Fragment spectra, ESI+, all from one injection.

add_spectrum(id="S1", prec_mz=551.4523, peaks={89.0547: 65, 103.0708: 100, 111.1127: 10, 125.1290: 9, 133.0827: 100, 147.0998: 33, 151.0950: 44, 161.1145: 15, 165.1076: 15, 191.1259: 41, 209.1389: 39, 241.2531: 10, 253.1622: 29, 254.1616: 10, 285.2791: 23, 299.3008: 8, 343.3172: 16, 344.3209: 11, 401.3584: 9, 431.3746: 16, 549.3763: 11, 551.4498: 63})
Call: Likely formula C30H62O8 ([M+H]+, ion C30H63O8+). tR 323 s.

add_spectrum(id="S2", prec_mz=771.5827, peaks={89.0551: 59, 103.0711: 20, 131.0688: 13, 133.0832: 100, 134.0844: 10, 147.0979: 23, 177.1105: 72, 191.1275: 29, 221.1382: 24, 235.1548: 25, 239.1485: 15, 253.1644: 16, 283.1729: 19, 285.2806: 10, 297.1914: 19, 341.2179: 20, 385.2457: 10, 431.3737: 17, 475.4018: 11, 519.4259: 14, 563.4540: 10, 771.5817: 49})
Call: Ion formula probably C40H83O13+. Likely class: Organooxygen compounds. tR 317 s.

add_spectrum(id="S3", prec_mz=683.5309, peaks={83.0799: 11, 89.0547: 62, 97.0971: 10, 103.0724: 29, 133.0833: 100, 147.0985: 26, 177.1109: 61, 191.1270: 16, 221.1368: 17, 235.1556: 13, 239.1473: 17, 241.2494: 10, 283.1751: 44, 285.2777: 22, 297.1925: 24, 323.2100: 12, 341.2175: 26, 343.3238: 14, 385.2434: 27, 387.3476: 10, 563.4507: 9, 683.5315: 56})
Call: Ion formula probably C36H75O11+. tR 320 s.

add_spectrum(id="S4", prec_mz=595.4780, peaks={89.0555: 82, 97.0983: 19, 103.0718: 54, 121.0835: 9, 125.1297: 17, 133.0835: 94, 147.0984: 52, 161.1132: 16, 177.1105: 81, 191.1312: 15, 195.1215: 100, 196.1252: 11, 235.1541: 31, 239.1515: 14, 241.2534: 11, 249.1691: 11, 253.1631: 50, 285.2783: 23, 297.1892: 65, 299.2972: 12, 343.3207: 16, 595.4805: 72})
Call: Ion formula probably C32H67O9+. tR 323 s.

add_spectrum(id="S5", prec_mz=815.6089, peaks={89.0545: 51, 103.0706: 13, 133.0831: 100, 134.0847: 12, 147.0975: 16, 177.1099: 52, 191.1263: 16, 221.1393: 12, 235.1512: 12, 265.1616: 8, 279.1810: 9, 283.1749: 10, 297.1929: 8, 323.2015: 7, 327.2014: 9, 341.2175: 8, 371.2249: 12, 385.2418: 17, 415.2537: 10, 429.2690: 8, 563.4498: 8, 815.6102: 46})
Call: Ion formula probably C42H87O14+. Much of the strong signal is not assigned to this ion. tR 317 s.

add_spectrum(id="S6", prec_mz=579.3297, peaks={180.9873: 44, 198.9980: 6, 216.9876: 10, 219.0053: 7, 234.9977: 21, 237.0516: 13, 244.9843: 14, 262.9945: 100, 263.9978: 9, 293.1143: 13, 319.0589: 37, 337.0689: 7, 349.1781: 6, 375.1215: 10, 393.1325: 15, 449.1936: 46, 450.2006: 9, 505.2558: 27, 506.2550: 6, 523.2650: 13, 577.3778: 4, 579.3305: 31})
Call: Mass differences fit C4H8 to 523.2650. Ion formula probably C28H52O10P+. tR 319 s.

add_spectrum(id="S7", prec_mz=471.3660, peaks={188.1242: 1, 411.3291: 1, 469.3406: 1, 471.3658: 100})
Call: Ion formula probably C27H51O6+. This ion alone may not settle the call. tR 316 s.

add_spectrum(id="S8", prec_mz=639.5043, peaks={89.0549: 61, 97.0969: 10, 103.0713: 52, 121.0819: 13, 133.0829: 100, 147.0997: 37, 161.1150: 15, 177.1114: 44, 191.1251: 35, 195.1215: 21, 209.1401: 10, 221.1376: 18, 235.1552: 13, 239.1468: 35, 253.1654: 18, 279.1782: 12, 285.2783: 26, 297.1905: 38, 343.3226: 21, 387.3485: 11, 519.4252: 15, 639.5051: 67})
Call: Likely formula C34H70O10 ([M+H]+, ion C34H71O10+). Likely class: Organooxygen compounds. tR 320 s.
Candidates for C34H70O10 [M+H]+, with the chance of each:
  CCCCCCCCCCCCOCC(C)OCC(C)OCC(C)OCC(C)OCCOCCOCCOCCOCCO (0.21)
  none of these (0.79)

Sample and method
Source: Homo sapiens
Mass spectrometer: maXis
Study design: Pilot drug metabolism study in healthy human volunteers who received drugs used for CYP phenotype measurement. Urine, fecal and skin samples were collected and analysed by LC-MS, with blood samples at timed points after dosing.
Sample metadata: material: skin; clinical group: healthy
Data set: DrugMetabolism
Keywords: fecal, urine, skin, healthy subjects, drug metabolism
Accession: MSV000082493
